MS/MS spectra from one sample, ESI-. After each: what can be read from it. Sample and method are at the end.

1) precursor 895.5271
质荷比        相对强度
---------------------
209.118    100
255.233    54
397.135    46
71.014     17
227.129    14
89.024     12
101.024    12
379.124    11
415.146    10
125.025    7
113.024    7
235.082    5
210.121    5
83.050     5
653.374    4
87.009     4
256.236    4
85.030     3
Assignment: Ion formula probably C44H79O18-. Confidence 0.56. CE 27.5.
Fragment ions: 653.374: C31H57O14-; 415.146: C15H27O13-; 397.135: C15H25O12-; 379.124: C15H23O11-; 255.233: C16H31O2-; 227.129: C12H19O4-; 209.118: C12H17O3-; 125.025: C6H5O3-; 113.024: C5H5O3-; 101.024: C4H5O3-; 89.024: C3H5O3-; 83.050: C5H7O-; 71.014: C3H3O2-

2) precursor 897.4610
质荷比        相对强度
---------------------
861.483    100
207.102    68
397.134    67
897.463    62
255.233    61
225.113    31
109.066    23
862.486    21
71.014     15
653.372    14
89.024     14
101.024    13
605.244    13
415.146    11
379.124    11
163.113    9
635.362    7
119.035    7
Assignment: By mass alone: 109.066 C7H9O-, 101.024 C4H5O3-, 89.024 C3H5O3-, 71.014 C3H3O2-. Formula: undetermined. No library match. CE 27.5.

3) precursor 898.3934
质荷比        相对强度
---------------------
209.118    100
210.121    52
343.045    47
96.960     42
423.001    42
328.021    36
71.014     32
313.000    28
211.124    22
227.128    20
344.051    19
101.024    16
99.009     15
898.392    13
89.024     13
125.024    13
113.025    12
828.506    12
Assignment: By mass alone: 113.025 C5H5O3-, 101.024 C4H5O3-, 99.009 C4H3O3-, 89.024 C3H5O3-, 71.014 C3H3O2-. Formula: undetermined. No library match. CE 27.5.

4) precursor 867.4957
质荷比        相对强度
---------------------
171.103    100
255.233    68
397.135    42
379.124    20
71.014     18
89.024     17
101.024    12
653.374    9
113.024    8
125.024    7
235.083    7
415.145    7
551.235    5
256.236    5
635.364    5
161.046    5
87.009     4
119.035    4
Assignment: Ion formula probably C42H75O18-. Confidence 0.81. CE 27.5.
Fragment ions: 653.374: C31H57O14-; 551.235: C24H39O14-; 415.145: C15H27O13-; 397.135: C15H25O12-; 379.124: C15H23O11-; 255.233: C16H31O2-; 235.083: C9H15O7-; 171.103: C9H15O3-; 161.046: C6H9O5-; 125.024: C6H5O3-; 113.024: C5H5O3-; 101.024: C4H5O3-; 89.024: C3H5O3-; 87.009: C3H3O3-; 71.014: C3H3O2-

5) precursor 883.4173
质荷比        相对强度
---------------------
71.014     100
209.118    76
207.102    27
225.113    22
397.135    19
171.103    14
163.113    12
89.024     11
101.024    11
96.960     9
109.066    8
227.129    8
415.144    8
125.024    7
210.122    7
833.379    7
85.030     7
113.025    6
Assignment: By mass alone: 113.025 C5H5O3-, 109.066 C7H9O-, 101.024 C4H5O3-, 89.024 C3H5O3-, 85.030 C4H5O2-, 71.014 C3H3O2-. Formula: undetermined. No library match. CE 27.5.

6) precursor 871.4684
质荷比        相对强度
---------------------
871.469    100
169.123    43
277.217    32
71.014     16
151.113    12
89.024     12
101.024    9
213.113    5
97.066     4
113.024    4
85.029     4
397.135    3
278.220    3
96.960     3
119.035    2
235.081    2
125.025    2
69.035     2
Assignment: By mass alone: 113.024 C5H5O3-, 101.024 C4H5O3-, 89.024 C3H5O3-, 85.029 C4H5O2-, 71.014 C3H3O2-. Formula: undetermined. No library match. CE 27.5.

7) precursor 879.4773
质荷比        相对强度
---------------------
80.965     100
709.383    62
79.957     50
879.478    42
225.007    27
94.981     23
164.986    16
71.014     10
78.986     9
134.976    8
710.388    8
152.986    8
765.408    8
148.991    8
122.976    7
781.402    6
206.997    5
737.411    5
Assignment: A weak lead: SQDG 34:3;O4, C43H76O16S, [M-H]-. Confidence 0.78. CE 27.5.
Fragment ions: 879.478: precursor; 765.408: C40H61O14-; 709.383: C34H61O13S-; 225.007: C6H9O7S-; 206.997: C6H7O6S-; 164.986: C4H5O5S-; 152.986: C3H5O5S-; 148.991: C4H5O4S-; 134.976: C3H3O4S-; 122.976: C2H3O4S-; 94.981: CH3O3S-; 80.965: HO3S-; 78.986: CH3O2S-; 71.014: C3H3O2-

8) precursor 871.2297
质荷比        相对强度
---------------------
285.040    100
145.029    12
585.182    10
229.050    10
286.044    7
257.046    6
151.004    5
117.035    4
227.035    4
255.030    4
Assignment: Likely camellikaempferoside A, CC1OC(OCC2OC(Oc3c(-c4ccc(O)cc4)oc4cc(O)cc(O)c4c3=O)C(OC(=O)C=Cc3ccc(O)cc3)C(OC3OCC(O)C(O)C3O)C2O)C(O)C(O)C1O or a close isomer (C41H44O21, [M-H]-). Class: Flavonoids. Confidence 0.89. CE 27.5.
Fragment ions: 585.182: C26H33O15-; 285.040: C15H9O6-; 257.046: C14H9O5-; 229.050: C13H9O4-; 145.029: C9H5O2-; 117.035: C8H5O-

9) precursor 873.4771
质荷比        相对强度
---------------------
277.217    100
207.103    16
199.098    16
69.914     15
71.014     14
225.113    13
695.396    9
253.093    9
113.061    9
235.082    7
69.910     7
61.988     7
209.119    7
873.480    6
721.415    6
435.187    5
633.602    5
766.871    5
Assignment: By mass alone: 113.061 C6H9O2-, 71.014 C3H3O2-. Formula: undetermined. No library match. CE 27.5.

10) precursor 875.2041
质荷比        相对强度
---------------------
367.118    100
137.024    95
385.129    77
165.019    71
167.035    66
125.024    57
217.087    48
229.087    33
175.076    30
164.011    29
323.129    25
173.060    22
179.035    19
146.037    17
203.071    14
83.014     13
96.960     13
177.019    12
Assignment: By mass alone: 125.024 C6H5O3-, 83.014 C4H3O2-. Formula: undetermined. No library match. CE 27.5.

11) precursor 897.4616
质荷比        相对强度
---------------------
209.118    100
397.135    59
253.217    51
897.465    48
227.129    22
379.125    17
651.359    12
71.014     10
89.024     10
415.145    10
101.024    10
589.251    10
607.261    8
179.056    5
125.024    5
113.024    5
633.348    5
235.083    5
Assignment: By mass alone: 101.024 C4H5O3-, 89.024 C3H5O3-, 71.014 C3H3O2-. Formula: undetermined. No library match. CE 27.5.

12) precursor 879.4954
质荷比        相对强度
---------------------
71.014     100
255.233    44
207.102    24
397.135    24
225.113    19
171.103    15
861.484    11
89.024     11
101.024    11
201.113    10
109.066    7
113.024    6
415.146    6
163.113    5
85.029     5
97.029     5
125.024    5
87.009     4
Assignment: C43H75O18-; most likely C43H76O18 as [M-H]-. No structure assigned. Confidence 0.89. CE 27.5.
Fragment ions: 861.484: C43H73O17-; 415.146: C15H27O13-; 397.135: C15H25O12-; 255.233: C16H31O2-; 225.113: C12H17O4-; 207.102: C12H15O3-; 201.113: C10H17O4-; 171.103: C9H15O3-; 163.113: C11H15O-; 125.024: C6H5O3-; 113.024: C5H5O3-; 109.066: C7H9O-; 101.024: C4H5O3-; 97.029: C5H5O2-; 89.024: C3H5O3-; 87.009: C3H3O3-; 85.029: C4H5O2-; 71.014: C3H3O2-

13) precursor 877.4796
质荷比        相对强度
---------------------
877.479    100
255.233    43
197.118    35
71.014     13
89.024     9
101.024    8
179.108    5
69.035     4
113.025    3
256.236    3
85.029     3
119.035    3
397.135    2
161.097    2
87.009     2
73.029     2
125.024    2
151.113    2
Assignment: Ion formula probably C43H73O18-. Confidence 0.59. CE 27.5.
Fragment ions: 877.479: precursor; 397.135: C15H25O12-; 255.233: C16H31O2-; 197.118: C11H17O3-; 179.108: C11H15O2-; 161.097: C11H13O-; 119.035: C4H7O4-; 113.025: C5H5O3-; 101.024: C4H5O3-; 89.024: C3H5O3-; 87.009: C3H3O3-; 85.029: C4H5O2-; 73.029: C3H5O2-; 71.014: C3H3O2-; 69.035: C4H5O-

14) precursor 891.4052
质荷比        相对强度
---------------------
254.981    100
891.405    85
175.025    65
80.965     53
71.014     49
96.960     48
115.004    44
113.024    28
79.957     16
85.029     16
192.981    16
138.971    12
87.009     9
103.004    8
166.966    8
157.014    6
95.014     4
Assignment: Ion formula probably C42H67O18S-. Confidence 0.57. CE 27.5.
Fragment ions: 891.405: precursor; 254.981: C6H7O9S-; 192.981: C5H5O6S-; 175.025: C6H7O6-; 166.966: C3H3O6S-; 157.014: C6H5O5-; 138.971: C2H3O5S-; 115.004: C4H3O4-; 113.024: C5H5O3-; 103.004: C3H3O4-; 96.960: HO4S-; 87.009: C3H3O3-; 85.029: C4H5O2-; 80.965: HO3S-; 71.014: C3H3O2-

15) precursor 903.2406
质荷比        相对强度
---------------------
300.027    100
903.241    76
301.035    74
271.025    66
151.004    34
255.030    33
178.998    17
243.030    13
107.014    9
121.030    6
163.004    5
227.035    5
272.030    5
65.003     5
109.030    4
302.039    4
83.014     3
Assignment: C38H47O25-; most likely C38H48O25 as [M-H]-. No structure assigned. Class: Flavonoids. Confidence 0.84. CE 27.5.
Fragment ions: 903.241: precursor; 300.027: C15H8O7-•; 243.030: C13H7O5-; 227.035: C13H7O4-; 121.030: C7H5O2-; 109.030: C6H5O2-; 65.003: C4HO-

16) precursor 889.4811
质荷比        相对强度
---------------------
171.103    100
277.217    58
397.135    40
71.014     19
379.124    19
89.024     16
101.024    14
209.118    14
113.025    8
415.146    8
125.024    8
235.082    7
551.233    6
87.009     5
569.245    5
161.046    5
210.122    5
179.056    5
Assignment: Ion formula probably C44H73O18-. Confidence 0.64. CE 27.5.
Fragment ions: 569.245: C24H41O15-; 415.146: C15H27O13-; 397.135: C15H25O12-; 379.124: C15H23O11-; 277.217: C18H29O2-; 235.082: C9H15O7-; 209.118: C12H17O3-; 179.056: C6H11O6-; 171.103: C9H15O3-; 161.046: C6H9O5-; 125.024: C6H5O3-; 113.025: C5H5O3-; 101.024: C4H5O3-; 89.024: C3H5O3-; 87.009: C3H3O3-; 71.014: C3H3O2-

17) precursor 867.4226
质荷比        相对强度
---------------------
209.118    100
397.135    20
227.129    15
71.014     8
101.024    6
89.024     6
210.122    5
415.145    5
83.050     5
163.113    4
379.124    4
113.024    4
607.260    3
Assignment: By mass alone: 101.024 C4H5O3-, 89.024 C3H5O3-, 71.014 C3H3O2-. Formula: undetermined. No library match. CE 27.5.

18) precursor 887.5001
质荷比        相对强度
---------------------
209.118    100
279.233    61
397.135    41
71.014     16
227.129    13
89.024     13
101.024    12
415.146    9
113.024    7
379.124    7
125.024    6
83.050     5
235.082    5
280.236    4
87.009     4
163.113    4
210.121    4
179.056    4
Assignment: By mass alone: 125.024 C6H5O3-, 113.024 C5H5O3-, 101.024 C4H5O3-, 89.024 C3H5O3-, 71.014 C3H3O2-. Formula: undetermined. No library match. CE 27.5.

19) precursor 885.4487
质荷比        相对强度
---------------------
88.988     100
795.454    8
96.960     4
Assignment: Ion formula probably C44H69O18-. Confidence 0.73. CE 27.5.
Fragment ions: 795.454: C42H67O14-; 88.988: C2HO4-

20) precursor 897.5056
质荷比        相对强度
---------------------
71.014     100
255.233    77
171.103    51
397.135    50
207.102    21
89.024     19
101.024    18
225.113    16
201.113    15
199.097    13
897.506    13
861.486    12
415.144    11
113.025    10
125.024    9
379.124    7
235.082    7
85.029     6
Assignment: C43H77O19-; most likely C43H78O19 as [M-H]-. No structure assigned. Confidence 0.80. CE 27.5.
Fragment ions: 897.506: precursor; 861.486: C43H73O17-; 397.135: C15H25O12-; 379.124: C15H23O11-; 255.233: C16H31O2-; 235.082: C9H15O7-; 225.113: C12H17O4-; 207.102: C12H15O3-; 201.113: C10H17O4-; 199.097: C10H15O4-; 171.103: C9H15O3-; 125.024: C6H5O3-; 113.025: C5H5O3-; 101.024: C4H5O3-; 89.024: C3H5O3-; 85.029: C4H5O2-; 71.014: C3H3O2-

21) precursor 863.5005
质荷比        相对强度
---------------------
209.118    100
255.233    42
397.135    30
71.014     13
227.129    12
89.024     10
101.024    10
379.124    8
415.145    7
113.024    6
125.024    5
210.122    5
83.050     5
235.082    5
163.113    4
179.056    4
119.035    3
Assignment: Ion formula probably C43H75O17-. Confidence 0.62. CE 27.5.
Fragment ions: 415.145: C15H27O13-; 397.135: C15H25O12-; 379.124: C15H23O11-; 255.233: C16H31O2-; 235.082: C9H15O7-; 227.129: C12H19O4-; 209.118: C12H17O3-; 125.024: C6H5O3-; 113.024: C5H5O3-; 101.024: C4H5O3-; 89.024: C3H5O3-; 83.050: C5H7O-; 71.014: C3H3O2-

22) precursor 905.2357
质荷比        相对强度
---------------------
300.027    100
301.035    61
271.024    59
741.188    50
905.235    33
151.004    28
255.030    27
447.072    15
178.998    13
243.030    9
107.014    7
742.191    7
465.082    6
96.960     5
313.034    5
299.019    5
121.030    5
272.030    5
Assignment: C41H45O23-; most likely C41H46O23 as [M-H]-. No structure assigned. Confidence 0.71. CE 27.5.
Fragment ions: 905.235: precursor; 741.188: C32H37O20-; 465.082: C24H17O10-; 447.072: C24H15O9-; 300.027: C15H8O7-•; 243.030: C13H7O5-; 121.030: C7H5O2-

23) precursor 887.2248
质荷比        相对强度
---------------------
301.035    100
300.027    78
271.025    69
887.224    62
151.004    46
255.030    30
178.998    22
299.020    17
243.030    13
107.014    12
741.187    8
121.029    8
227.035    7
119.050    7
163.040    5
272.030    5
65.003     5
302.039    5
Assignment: The ion is C41H43O22-. Class: Flavonoids. Confidence 1.00. CE 27.5.
Fragment ions: 887.224: precursor; 741.187: C39H33O15-; 300.027: C15H8O7-•; 243.030: C13H7O5-; 227.035: C13H7O4-; 163.040: C9H7O3-; 121.029: C7H5O2-; 119.050: C8H7O-; 65.003: C4HO-

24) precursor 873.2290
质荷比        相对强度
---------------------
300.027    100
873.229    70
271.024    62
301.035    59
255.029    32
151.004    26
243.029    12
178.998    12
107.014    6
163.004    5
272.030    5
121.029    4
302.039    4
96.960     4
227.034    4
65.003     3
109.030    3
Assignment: C37H45O24-; most likely C37H46O24 as [M-H]-. No structure assigned. Confidence 0.75. CE 27.5.
Fragment ions: 873.229: precursor; 300.027: C15H8O7-•; 243.029: C13H7O5-; 121.029: C7H5O2-

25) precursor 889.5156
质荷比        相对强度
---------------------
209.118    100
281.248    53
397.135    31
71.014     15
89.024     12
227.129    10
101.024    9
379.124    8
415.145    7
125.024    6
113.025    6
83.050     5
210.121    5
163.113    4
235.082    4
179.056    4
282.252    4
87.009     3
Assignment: Ion formula probably C45H77O17-. Confidence 0.54. CE 27.5.
Fragment ions: 415.145: C15H27O13-; 397.135: C15H25O12-; 379.124: C15H23O11-; 281.248: C18H33O2-; 235.082: C9H15O7-; 227.129: C12H19O4-; 209.118: C12H17O3-; 179.056: C6H11O6-; 163.113: C11H15O-; 125.024: C6H5O3-; 113.025: C5H5O3-; 101.024: C4H5O3-; 89.024: C3H5O3-; 83.050: C5H7O-; 71.014: C3H3O2-

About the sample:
Source given for the study: Camellia sinensis
MS platform: Q Exactive
Dataset: Reference metabolome of Camellia sinensis, several tissues, redundant spectra removed
